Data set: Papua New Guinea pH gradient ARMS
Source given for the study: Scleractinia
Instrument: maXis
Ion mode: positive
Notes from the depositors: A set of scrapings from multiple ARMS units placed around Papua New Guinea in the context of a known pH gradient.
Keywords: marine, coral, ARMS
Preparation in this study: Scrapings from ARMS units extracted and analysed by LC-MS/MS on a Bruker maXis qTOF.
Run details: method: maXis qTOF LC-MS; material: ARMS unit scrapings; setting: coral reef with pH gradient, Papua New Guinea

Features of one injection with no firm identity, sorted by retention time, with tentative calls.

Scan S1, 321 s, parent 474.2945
	97.065|8.4 <C6H9O+>
	104.107|100.0 <C5H14NO+>
	121.099|10.0 <C9H13+>
	124.997|16.7
	139.031|9.6
	142.915|14.4
	150.066|11.6
	166.057|10.0
	184.071|65.1 <C5H15NO4P+>
	185.032|11.0
	185.081|16.7
	194.102|12.3
	225.080|8.9
	235.068|10.7
	240.090|9.6
	257.098|11.4
	258.106|11.9
	258.952|12.1
	262.919|11.2
	264.907|13.7
	351.192|13.2 <C16H32O6P+>
	367.153|11.0
	375.167|15.8
	377.139|11.9
	407.277|10.0
	424.825|9.4
	445.375|11.2
	456.300|8.7
Interpretation: Tentative composition C24H45NO6P+. A better scan would help confirm this.

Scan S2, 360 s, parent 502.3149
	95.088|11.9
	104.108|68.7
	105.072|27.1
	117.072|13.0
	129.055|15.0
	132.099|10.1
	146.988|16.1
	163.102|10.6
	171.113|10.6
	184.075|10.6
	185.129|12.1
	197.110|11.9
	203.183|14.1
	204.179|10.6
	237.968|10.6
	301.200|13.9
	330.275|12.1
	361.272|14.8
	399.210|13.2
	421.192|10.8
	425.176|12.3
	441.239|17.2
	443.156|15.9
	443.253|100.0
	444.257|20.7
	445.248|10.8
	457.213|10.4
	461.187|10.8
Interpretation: Tentative composition C22H49NO9P+. Another ion of the same compound would help confirm this. Much of the strong signal is not assigned to this ion.

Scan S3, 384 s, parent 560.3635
	104.108|29.0 <C5H14NO+>
	105.080|4.3
	105.111|4.5
	119.084|3.6
	200.979|4.1
	240.243|3.3
	247.119|5.1
	313.295|3.8
	332.896|3.4
	337.023|4.1
	350.919|3.9
	357.147|3.9
	377.309|3.7
	400.139|3.4
	404.915|3.4
	450.200|3.7
	456.224|4.8
	457.264|11.9 <C22H43NaO6P+>
	458.211|3.7
	473.191|3.6
	492.197|5.4
	498.282|3.5
	499.260|4.0
	501.295|100.0 <C24H47NaO7P+>
	501.811|4.5
	502.297|25.7
	532.199|4.0
	560.364|6.2 <C27H56NNaO7P+ precursor>
Interpretation: A weak lead: LPC 19:0, C27H56NO7P, [M+Na]+.

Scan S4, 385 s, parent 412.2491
	91.057|35.0 <C4H11S+>
	105.071|43.8 <C8H9+>
	107.086|43.4 <C8H11+>
	108.016|35.2
	117.069|20.0 <C9H9+>
	119.085|76.5 <C9H11+>
	121.100|27.8 <C9H13+>
	123.116|17.7 <C9H15+>
	126.022|100.0 <C2H8NO3S+>
	131.086|31.7 <C10H11+>
	133.102|47.3 <C10H13+>
	137.127|20.0
	147.116|37.2 <C11H15+>
	149.133|32.5 <C11H17+>
	157.100|21.6 <C12H13+>
	159.122|24.7 <C9H19S+>
	171.115|27.2 <C13H15+>
	175.145|31.9
	177.164|17.9 <C13H21+>
	185.128|24.7
	189.162|44.2 <C14H21+>
	194.046|25.9
	203.140|25.5
	203.174|74.9
	245.227|21.8
	259.245|17.9 <C16H35S+>
	269.224|39.9 <C20H29+>
	287.238|29.2
Interpretation: A weak lead: FA 20:4 amide of taurine, C22H37NO4S, [M+H]+.

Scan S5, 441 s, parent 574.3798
	104.107|47.7 <C5H14NO+>
	105.114|11.1
	118.120|7.5
	133.086|7.5
	146.981|27.2 <C2H5NaO4P+>
	158.964|7.1
	161.134|9.7
	184.076|7.8 <C12H10NO+>
	236.923|7.3
	264.930|7.1
	292.925|6.3
	304.923|6.2
	305.928|6.8
	357.167|6.2
	369.338|25.4
	370.340|13.4
	372.669|6.7
	430.340|6.6
	473.343|6.8
	478.850|6.4
	486.883|6.8
	513.886|7.9
	515.312|100.0 <C25H49NaO7P+>
	515.408|6.2
	516.313|17.2
	517.311|13.2
	518.340|6.4
	574.387|22.5 <C28H58NNaO7P+ precursor>
Interpretation: Tentative composition C28H58NNaO7P+. Class: Glycerophospholipids.

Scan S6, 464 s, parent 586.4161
	104.109|28.9
	107.965|9.4
	145.097|6.8
	146.980|15.8
	150.129|8.2 <C10H16N+>
	169.094|8.6
	175.955|7.9
	226.949|9.5
	246.937|9.2
	253.190|8.2
	253.262|9.8
	257.112|10.0
	287.040|8.2
	299.186|8.4
	303.026|9.5
	319.272|9.8
	329.238|7.6
	371.232|7.3 <C18H37NaO4P+>
	451.309|7.6
	459.279|6.6 <C22H45NaO6P+>
	483.326|7.7
	521.359|7.3
	527.349|100.0 <C27H53NaO6P+>
	527.635|9.0
	528.351|49.4
	529.331|26.1
	530.325|8.2
	586.413|32.7 <C30H62NNaO6P+ precursor>
Interpretation: Tentative composition C30H62NNaO6P+. Another ion of the same compound would help confirm this.

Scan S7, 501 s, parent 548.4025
	97.102|10.5 <C7H13+>
	98.980|8.7
	104.114|12.8
	142.025|21.4 <C2H9NO4P+>
	155.010|22.1
	167.180|9.1 <C12H23+>
	185.133|8.0 <C14H17+>
	209.116|10.2 <C12H17O3+>
	219.101|8.0 <C13H15O3+>
	265.125|8.4
	269.171|9.3
	272.913|8.7
	280.807|11.2
	288.923|9.4
	294.169|8.0
	376.151|14.6
	376.397|100.0 <C26H50N+>
	377.399|33.7
	378.402|9.3
	379.931|8.7
	394.405|41.5 <C26H52NO+>
	395.409|26.0
	449.238|8.0
	474.368|35.1 <C26H53NO4P+>
	530.396|14.3 <C29H57NO5P+>
	531.405|8.4
	545.394|10.0
	545.994|8.0
Interpretation: A weak lead: LPE O-24:2, C29H58NO6P, [M+H]+. A better scan would help confirm this.

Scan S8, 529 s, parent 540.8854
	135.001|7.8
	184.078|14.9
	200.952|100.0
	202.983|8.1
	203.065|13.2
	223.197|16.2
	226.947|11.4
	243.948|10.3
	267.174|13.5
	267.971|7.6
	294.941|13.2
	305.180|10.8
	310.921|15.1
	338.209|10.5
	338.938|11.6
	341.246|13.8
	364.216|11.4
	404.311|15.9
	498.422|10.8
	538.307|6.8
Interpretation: Likely inorganic or metal-containing ion. A better scan would help confirm this.

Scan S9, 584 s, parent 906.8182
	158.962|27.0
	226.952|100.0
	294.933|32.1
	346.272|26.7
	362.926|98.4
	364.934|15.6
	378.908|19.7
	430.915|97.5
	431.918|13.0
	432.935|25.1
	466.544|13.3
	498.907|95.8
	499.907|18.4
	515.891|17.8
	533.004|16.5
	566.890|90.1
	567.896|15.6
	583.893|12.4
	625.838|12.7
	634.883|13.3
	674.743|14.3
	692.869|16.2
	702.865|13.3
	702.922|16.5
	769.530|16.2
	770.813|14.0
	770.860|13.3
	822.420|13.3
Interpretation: Likely salt cluster ion: C13H13O26Na14+. A better scan would help confirm this.

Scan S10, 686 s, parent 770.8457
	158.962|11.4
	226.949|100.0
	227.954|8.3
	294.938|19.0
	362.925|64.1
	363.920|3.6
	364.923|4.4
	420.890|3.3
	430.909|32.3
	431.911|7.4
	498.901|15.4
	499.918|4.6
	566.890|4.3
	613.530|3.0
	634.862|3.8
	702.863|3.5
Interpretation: Likely salt cluster ion: C11H7O18F6Na10+.
